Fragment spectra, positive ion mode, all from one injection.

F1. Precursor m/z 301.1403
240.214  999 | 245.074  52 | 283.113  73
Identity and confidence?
Composition C16H22NaO4+; not identified further. This ion alone may not settle the call. Some main peaks are unassigned, so the spectrum may be mixed. RT 377 s.

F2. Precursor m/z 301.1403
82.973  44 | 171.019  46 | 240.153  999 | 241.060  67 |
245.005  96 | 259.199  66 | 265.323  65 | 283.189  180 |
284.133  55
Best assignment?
Composition C16H22NaO4+; not identified further. This ion alone may not settle the call. RT 463 s.

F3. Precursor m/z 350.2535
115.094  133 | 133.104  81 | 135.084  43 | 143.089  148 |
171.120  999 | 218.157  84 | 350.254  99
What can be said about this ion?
Tentative formulas, best first: C18H40NOS2+, score 0.14. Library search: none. RT 426 s.

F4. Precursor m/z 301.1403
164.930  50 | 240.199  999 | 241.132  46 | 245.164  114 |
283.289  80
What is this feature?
Composition C16H22NaO4+; not identified further. This ion alone may not settle the call. Some main peaks are unassigned, so the spectrum may be mixed. RT 441 s.

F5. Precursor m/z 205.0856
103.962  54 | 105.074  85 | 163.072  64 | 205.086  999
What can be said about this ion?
Best ion formula, uncertain: C12H13O3+. RT 441 s.

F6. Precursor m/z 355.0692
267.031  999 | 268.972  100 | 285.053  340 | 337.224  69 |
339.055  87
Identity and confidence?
Reads as siloxane background ion. A better scan would help confirm this. (p = 0.93). RT 447 s.

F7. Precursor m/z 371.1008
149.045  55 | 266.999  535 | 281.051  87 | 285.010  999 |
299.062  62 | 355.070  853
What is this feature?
Reads as siloxane background ion. A better scan would help confirm this. (p = 0.93). RT 445 s.

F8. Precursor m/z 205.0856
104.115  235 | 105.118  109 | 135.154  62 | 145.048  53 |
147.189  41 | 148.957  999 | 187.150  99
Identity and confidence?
Best ion formula, uncertain: C12H13O3+. A better scan would help confirm this. Some main peaks are unassigned, so the spectrum may be mixed. RT 364 s.

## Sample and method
Acquired on: LTQ Velos ETD
Run type: blank
Method: LC-MS/MS lipidomics, positive mode
Title: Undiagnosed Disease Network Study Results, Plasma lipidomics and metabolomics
